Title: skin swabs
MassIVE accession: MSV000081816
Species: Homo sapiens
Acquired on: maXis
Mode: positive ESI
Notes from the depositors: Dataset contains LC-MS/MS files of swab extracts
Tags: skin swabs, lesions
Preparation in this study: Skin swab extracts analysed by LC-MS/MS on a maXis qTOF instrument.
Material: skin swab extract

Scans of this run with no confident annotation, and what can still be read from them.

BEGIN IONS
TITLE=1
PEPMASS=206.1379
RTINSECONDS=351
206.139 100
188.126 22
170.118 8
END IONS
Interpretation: Tentative composition C9H20NO4+.
Ranked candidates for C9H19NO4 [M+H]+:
  CCCC(O)C1NC(CO)C(O)C1O: 0.13
  Dexpanthenol, CC(C)(CO)C(O)C(=O)NCCCO: 0.09
  CC(NCCCCCC(=O)O)C(O)O: 0.08
  2-(hydroxymethyl)-6-propylpiperidine-3,4,5-triol, CCCC1NC(CO)C(O)C(O)C1O: 0.06
  2-propylazepane-3,4,5,6-tetrol, CCCC1NCC(O)C(O)C(O)C1O: 0.03
  other: 0.61
Peaks:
  206.139 = C9H20NO4+ (precursor)
  188.126 = C9H18NO3+
  170.118 = C9H16NO2+

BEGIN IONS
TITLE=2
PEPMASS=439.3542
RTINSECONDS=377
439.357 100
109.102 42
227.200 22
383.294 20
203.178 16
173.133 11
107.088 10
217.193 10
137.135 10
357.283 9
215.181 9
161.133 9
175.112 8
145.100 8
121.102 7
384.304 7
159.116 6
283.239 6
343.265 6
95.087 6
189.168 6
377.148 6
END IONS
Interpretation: Tentative composition C30H47O2+.
Peaks:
  439.357 = C30H47O2+ (precursor)
  383.294 = C26H39O2+
  343.265 = C23H35O2+
  283.239 = C21H31+
  227.200 = C14H27O2+
  217.193 = C16H25+
  215.181 = C16H23+
  203.178 = C15H23+
  175.112 = C12H15O+
  173.133 = C13H17+
  161.133 = C12H17+
  159.116 = C12H15+
  145.100 = C11H13+
  121.102 = C9H13+
  109.102 = C8H13+
  95.087 = C7H11+

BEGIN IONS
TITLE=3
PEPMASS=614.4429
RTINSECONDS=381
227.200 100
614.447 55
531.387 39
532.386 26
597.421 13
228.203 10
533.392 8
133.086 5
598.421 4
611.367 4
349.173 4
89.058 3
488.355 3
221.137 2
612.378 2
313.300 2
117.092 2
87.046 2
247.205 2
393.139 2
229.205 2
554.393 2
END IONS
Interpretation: Tentative composition C30H64NO11+. This scan alone may not settle the call.
Peaks:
  614.447 = C30H64NO11+ (precursor)
  598.421 = C29H60NO11+
  597.421 = C30H61O11+
  532.386 = C28H54NO8+
  531.387 = C29H55O8+
  227.200 = C14H27O2+
  133.086 = C6H13O3+

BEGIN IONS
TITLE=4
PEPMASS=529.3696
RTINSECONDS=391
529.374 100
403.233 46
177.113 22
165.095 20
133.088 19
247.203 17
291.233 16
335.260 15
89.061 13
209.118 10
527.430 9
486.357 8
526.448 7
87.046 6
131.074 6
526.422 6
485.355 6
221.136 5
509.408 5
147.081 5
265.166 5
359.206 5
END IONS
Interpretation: Tentative composition C29H53O8+. This ion alone may not settle the call.
Peaks:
  529.374 = C29H53O8+ (precursor)
  403.233 = C20H35O8+
  359.206 = C18H31O7+
  335.260 = C21H35O3+
  291.233 = C19H31O2+
  265.166 = C12H25O6+
  247.203 = C17H27O+
  209.118 = C12H17O3+
  147.081 = C10H11O+
  87.046 = C4H7O2+

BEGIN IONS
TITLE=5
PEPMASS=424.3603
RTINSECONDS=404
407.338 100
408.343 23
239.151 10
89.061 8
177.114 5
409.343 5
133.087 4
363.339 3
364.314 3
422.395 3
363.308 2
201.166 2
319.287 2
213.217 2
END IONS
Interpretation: Tentative composition C22H50NO6+. This ion alone may not settle the call.
Peaks:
  407.338 = C22H47O6+
  239.151 = C10H23O6+

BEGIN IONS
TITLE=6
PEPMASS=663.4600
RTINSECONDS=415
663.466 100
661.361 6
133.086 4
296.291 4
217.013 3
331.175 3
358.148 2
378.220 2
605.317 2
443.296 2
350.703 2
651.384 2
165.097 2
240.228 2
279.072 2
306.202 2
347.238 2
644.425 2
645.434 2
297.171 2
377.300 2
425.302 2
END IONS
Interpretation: Tentative composition C33H68NaO11+. This ion alone may not settle the call.

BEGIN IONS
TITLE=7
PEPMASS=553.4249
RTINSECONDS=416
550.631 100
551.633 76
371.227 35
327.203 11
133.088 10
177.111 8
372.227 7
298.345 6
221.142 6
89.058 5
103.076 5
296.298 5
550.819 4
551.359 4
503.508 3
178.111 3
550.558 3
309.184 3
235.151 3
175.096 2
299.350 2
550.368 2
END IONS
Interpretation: Tentative composition C29H61O9+. Some main peaks are unassigned, so the spectrum may be mixed.

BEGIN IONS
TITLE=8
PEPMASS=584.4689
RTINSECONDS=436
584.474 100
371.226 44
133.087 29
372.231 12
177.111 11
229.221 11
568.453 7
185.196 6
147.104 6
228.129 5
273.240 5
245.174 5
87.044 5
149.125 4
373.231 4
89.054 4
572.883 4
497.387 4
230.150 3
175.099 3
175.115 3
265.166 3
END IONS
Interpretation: [M+NH4]+ of C30H62O9; a weak lead is CCCCCCCCCCCCCCOCCOCCOCCOCCOCCOCCOCCOCCO or something close to it. This scan alone may not settle the call.
Ranked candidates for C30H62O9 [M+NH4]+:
  CCCCCCCCCCCCCCOCCOCCOCCOCCOCCOCCOCCOCCO: 0.62
  other: 0.38
Peaks:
  584.474 = C30H66NO9+ (precursor)
  371.226 = C16H35O9+
  273.240 = C16H33O3+
  265.166 = C12H25O6+
  245.174 = C13H25O4+
  177.111 = C8H17O4+
  133.087 = C6H13O3+
  87.044 = C4H7O2+
